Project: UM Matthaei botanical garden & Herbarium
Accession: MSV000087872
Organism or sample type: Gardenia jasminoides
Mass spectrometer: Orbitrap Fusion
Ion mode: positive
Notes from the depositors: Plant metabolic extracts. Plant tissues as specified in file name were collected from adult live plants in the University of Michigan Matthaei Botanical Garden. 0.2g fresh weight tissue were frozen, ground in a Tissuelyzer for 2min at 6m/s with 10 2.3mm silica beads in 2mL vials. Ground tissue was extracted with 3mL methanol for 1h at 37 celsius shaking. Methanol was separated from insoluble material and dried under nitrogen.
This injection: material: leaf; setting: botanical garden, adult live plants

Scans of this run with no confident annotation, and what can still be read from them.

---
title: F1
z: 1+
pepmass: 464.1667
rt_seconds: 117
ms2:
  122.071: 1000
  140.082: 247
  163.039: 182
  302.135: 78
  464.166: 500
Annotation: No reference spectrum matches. Candidate ion formulas, none certain: C21H26N3O9+ 0.87. The first would be C21H25N3O9 as [M+H]+. Assuming C21H26N3O9+: fragment formulas: 302.135 C12H20N3O6+, 163.039 C9H7O3+, 140.082 C6H10N3O+, 122.071 C6H8N3+.

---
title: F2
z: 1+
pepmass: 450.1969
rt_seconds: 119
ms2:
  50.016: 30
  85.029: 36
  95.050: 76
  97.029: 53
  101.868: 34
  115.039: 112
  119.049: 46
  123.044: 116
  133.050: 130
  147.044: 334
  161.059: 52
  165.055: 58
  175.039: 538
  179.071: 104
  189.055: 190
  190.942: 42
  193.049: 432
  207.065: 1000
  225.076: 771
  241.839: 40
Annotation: Tentatively CCOC1C=C(CO)C2C(OC3OC(CO)C(O)C(O)C3O)OC=C(C(=O)OC)C12 or a related isomer (C19H28O11, [M+NH4]+).
Annotated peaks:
  95.050: C6H7O+
  97.029: C5H5O2+
  115.039: C5H7O3+
  119.049: C8H7O+
  123.044: C7H7O2+
  133.050: C5H9O4+
  147.044: C9H7O2+
  161.059: C10H9O2+
  165.055: C9H9O3+
  175.039: C10H7O3+
  179.071: C10H11O3+
  189.055: C11H9O3+
  193.049: C10H9O4+
  207.065: C11H11O4+
  225.076: C11H13O5+
Ranked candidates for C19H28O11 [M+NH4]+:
  CCOC1C=C(CO)C2C(OC3OC(CO)C(O)C(O)C3O)OC=C(C(=O)OC)C12 (0.30)
  CCOC1C=C(C)C2C(OC3OC(CO)C(O)C(O)C3O)OC=C(C(=O)OC)C12O (0.13)
  something else (0.57)

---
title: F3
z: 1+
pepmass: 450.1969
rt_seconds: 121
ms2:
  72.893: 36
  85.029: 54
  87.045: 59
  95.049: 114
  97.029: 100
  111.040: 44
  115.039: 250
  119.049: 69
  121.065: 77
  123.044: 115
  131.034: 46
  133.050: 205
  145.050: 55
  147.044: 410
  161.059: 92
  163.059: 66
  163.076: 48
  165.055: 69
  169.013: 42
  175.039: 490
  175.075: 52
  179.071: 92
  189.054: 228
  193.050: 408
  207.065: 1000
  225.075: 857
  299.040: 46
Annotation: Tentatively CCOC1C=C(CO)C2C(OC3OC(CO)C(O)C(O)C3O)OC=C(C(=O)OC)C12 or a related isomer (C19H28O11, [M+NH4]+). Class: Prenol lipids.
Annotated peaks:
  85.029: C4H5O2+
  87.045: C4H7O2+
  95.049: C6H7O+
  97.029: C5H5O2+
  115.039: C5H7O3+
  119.049: C8H7O+
  121.065: C8H9O+
  123.044: C7H7O2+
  131.034: C5H7O4+
  133.050: C5H9O4+
  145.050: C6H9O4+
  147.044: C9H7O2+
  161.059: C10H9O2+
  163.059: C6H11O5+
  163.076: C10H11O2+
  165.055: C9H9O3+
  169.013: C7H5O5+
  175.039: C10H7O3+
  175.075: C11H11O2+
  179.071: C10H11O3+
  189.054: C11H9O3+
  193.050: C10H9O4+
  207.065: C11H11O4+
  225.075: C11H13O5+
Ranked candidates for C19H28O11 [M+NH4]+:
  CCOC1C=C(CO)C2C(OC3OC(CO)C(O)C(O)C3O)OC=C(C(=O)OC)C12 (0.30)
  CCOC1C=C(C)C2C(OC3OC(CO)C(O)C(O)C3O)OC=C(C(=O)OC)C12O (0.13)
  something else (0.57)
